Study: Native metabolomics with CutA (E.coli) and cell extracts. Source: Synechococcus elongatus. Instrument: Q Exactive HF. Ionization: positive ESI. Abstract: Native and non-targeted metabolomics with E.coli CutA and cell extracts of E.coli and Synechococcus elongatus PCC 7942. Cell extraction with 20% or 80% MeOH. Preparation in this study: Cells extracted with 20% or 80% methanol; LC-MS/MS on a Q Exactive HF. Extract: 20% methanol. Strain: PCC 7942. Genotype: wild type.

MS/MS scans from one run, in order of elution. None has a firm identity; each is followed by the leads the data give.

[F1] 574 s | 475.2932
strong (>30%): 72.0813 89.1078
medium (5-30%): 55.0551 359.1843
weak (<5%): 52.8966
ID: Low-mass fragments fit 89.1078 C4H13N2+, 72.0813 C4H10N+.

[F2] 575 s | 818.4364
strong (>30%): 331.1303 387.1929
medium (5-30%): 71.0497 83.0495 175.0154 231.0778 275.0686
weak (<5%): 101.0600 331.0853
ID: Low-mass fragments fit 83.0495 C5H7O+, 71.0497 C4H7O+.

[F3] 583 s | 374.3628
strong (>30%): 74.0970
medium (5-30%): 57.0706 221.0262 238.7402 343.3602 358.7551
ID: Tentative composition C22H48NO3+. (p = 0.79).
Peak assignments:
- 74.0970 C4H12N+
- 57.0706 C4H9+

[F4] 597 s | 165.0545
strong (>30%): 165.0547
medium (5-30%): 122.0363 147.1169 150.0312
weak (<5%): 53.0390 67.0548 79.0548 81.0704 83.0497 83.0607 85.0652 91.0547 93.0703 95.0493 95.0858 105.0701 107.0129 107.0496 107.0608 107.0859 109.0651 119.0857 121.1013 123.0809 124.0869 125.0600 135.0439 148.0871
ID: Precursor loses C2H2O3 to 91.0547, C3H2O3 to 79.0548. Low-mass fragments fit 125.0600 C7H9O2+, 109.0651 C7H9O+, 107.0608 C6H7N2+, 107.0496 C7H7O+, 105.0701 C8H9+, 95.0493 C6H7O+, 93.0703 C7H9+, 91.0547 C7H7+, 83.0607 C4H7N2+, 83.0497 C5H7O+, 81.0704 C6H9+.

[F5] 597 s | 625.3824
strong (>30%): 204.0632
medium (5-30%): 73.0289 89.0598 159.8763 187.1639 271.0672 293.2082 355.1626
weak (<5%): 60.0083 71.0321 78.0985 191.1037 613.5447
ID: Low-mass fragments fit 89.0598 C4H9O2+, 73.0289 C3H5O2+.

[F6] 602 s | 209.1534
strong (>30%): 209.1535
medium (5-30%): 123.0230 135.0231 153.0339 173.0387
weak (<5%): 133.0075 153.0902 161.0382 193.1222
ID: Ion formula C13H21O2+; adduct and structure open. A better scan would help confirm this.

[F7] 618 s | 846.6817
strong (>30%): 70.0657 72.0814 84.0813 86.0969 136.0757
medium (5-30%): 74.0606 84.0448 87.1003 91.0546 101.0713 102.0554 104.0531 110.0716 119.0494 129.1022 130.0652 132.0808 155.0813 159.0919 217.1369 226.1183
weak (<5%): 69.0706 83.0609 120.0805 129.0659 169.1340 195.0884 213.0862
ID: Low-mass fragments fit 159.0919 C10H11N2+, 155.0813 C7H11N2O2+, 136.0757 C8H10NO+, 132.0808 C9H10N+, 130.0652 C9H8N+, 129.1022 C6H13N2O+, 110.0716 C5H8N3+, 102.0554 C4H8NO2+, 101.0713 C4H9N2O+, 91.0546 C7H7+, 86.0969 C5H12N+, 84.0813 C5H10N+, 84.0448 C4H6NO+, 74.0606 C3H8NO+.

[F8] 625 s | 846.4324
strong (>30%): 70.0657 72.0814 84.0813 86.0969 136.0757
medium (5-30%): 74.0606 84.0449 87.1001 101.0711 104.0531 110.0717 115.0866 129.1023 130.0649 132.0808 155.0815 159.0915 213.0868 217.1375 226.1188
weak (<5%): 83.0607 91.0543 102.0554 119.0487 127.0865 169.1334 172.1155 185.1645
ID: Low-mass fragments fit 159.0915 C10H11N2+, 155.0815 C7H11N2O2+, 136.0757 C8H10NO+, 132.0808 C9H10N+, 130.0649 C9H8N+, 129.1023 C6H13N2O+, 115.0866 C5H11N2O+, 110.0717 C5H8N3+, 101.0711 C4H9N2O+, 86.0969 C5H12N+, 84.0813 C5H10N+, 84.0449 C4H6NO+.

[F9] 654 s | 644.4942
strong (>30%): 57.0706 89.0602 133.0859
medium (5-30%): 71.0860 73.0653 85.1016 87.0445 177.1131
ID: Tentatively CCCCCCCCCCCCOCCOCCOCCOCCOCCOCCOCCOCCOCCOCCO or a related isomer (C32H66O11, [M+NH4]+). Class: Organooxygen compounds. (p = 0.53).
Peak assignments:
- 177.1131 C8H17O4+
- 133.0859 C6H13O3+
- 89.0602 C4H9O2+
- 87.0445 C4H7O2+
- 85.1016 C6H13+
- 73.0653 C4H9O+
- 71.0860 C5H11+
- 57.0706 C4H9+
Ranked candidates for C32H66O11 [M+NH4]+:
- CCCCCCCCCCCCOCCOCCOCCOCCOCCOCCOCCOCCOCCOCCO: 0.53
- none of these: 0.47

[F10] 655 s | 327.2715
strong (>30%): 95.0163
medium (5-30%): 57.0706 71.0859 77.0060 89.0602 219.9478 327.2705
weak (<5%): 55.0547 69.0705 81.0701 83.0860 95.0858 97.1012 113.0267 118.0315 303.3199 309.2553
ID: Low-mass fragments fit 89.0602 C4H9O2+, 71.0859 C5H11+.

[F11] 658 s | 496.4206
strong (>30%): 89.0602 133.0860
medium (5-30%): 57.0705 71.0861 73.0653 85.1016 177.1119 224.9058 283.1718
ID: Tentatively 3,6,9,12,15,18-Hexaoxadotriacontan-1-ol, CCCCCCCCCCCCCCOCCOCCOCCOCCOCCOCCO or a related isomer (C26H54O7, [M+NH4]+). Class: Organooxygen compounds. (p = 0.53).
Peak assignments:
- 85.1016 C6H13+
- 73.0653 C4H9O+
- 71.0861 C5H11+
- 57.0705 C4H9+
Ranked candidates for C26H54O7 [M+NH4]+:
- 3,6,9,12,15,18-Hexaoxadotriacontan-1-ol, CCCCCCCCCCCCCCOCCOCCOCCOCCOCCOCCO: 0.35
- none of these: 0.65

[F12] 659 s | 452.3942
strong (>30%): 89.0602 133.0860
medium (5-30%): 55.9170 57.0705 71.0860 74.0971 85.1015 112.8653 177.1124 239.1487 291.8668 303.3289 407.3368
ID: Tentatively CCCCCCCCCCCCCCOCCOCCOCCOCCOCCO or a related isomer (C24H50O6, [M+NH4]+). Class: Organooxygen compounds. (p = 0.52).
Peak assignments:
- 407.3368 C22H47O6+ (loss of C2H7N)
- 239.1487 C10H23O6+
- 85.1015 C6H13+
- 71.0860 C5H11+
- 57.0705 C4H9+
Ranked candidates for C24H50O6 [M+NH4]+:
- CCCCCCCCCCCCCCOCCOCCOCCOCCOCCO: 0.32
- none of these: 0.68

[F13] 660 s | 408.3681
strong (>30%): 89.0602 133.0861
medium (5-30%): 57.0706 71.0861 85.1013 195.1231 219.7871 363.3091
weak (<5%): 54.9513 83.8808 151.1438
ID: Tentatively 2-[2-[2-(2-tetradecoxyethoxy)ethoxy]ethoxy]ethanol, CCCCCCCCCCCCCCOCCOCCOCCOCCO or a related isomer (C22H46O5, [M+NH4]+). Class: Organooxygen compounds. (p = 0.68).
Peak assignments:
- 195.1231 C8H19O5+
- 85.1013 C6H13+
- 71.0861 C5H11+
- 57.0706 C4H9+
Ranked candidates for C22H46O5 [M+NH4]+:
- 2-[2-[2-(2-tetradecoxyethoxy)ethoxy]ethoxy]ethanol, CCCCCCCCCCCCCCOCCOCCOCCOCCO: 0.68
- none of these: 0.32

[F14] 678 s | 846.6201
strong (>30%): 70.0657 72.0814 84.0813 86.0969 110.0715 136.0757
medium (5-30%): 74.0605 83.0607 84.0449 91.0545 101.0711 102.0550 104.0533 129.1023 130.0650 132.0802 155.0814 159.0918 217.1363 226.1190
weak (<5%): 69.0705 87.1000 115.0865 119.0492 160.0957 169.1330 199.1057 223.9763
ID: Low-mass fragments fit 159.0918 C10H11N2+, 155.0814 C7H11N2O2+, 136.0757 C8H10NO+, 130.0650 C9H8N+, 129.1023 C6H13N2O+, 110.0715 C5H8N3+, 102.0550 C4H8NO2+, 101.0711 C4H9N2O+, 91.0545 C7H7+, 86.0969 C5H12N+, 84.0813 C5H10N+, 84.0449 C4H6NO+, 83.0607 C4H7N2+, 74.0605 C3H8NO+, 70.0657 C4H8N+.

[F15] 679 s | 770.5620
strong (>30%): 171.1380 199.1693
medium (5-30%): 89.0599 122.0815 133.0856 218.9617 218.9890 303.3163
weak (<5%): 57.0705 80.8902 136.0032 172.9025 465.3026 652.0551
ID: Low-mass fragments fit 171.1380 C10H19O2+, 122.0815 C4H12NO3+, 89.0599 C4H9O2+.

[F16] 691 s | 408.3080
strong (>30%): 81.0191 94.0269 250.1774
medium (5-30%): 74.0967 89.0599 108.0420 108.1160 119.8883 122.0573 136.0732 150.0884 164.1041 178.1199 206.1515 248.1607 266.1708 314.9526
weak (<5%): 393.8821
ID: Low-mass fragments fit 89.0599 C4H9O2+, 74.0967 C4H12N+.

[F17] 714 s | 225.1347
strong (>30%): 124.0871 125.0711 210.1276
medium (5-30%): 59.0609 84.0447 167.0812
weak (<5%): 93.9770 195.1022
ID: Ion formula C10H17N4O2+; adduct and structure open. Another ion of the same compound would help confirm this. (p = 0.92).
Peak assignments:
- 167.0812 C8H11N2O2+ (loss of C2H6N2)
- 125.0711 C6H9N2O+ (loss of C4H8N2O)
- 124.0871 C6H10N3+ (loss of C4H7NO2)
- 84.0447 C4H6NO+ (loss of C6H11N3O)
- 59.0609 C2H7N2+ (loss of C8H10N2O2)

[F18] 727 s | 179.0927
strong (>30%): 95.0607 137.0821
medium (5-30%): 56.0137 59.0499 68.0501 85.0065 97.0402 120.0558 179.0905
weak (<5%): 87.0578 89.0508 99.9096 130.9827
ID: C8H11N4O+; most likely C8H10N4O as [M+H]+. No structure assigned. (p = 0.89).
Peak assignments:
- 137.0821 C6H9N4+ (loss of C2H2O)
- 120.0558 C6H6N3+ (loss of C2H5NO)
- 97.0402 C4H5N2O+ (loss of C4H6N2)
- 95.0607 C5H7N2+ (loss of C3H4N2O)
- 68.0501 C4H6N+ (loss of C4H5N3O)
- 59.0499 C3H7O+ (loss of C5H4N4)
- 56.0137 C2H2NO+ (loss of C6H9N3)

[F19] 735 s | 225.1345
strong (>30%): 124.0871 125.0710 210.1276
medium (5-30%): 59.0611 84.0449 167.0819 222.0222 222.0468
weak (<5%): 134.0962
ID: Ion formula C10H17N4O2+; adduct and structure open. Another ion of the same compound would help confirm this. (p = 0.93).
Peak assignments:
- 167.0819 C8H11N2O2+ (loss of C2H6N2)
- 125.0710 C6H9N2O+ (loss of C4H8N2O)
- 124.0871 C6H10N3+ (loss of C4H7NO2)
- 84.0449 C4H6NO+ (loss of C6H11N3O)
- 59.0611 C2H7N2+ (loss of C8H10N2O2)
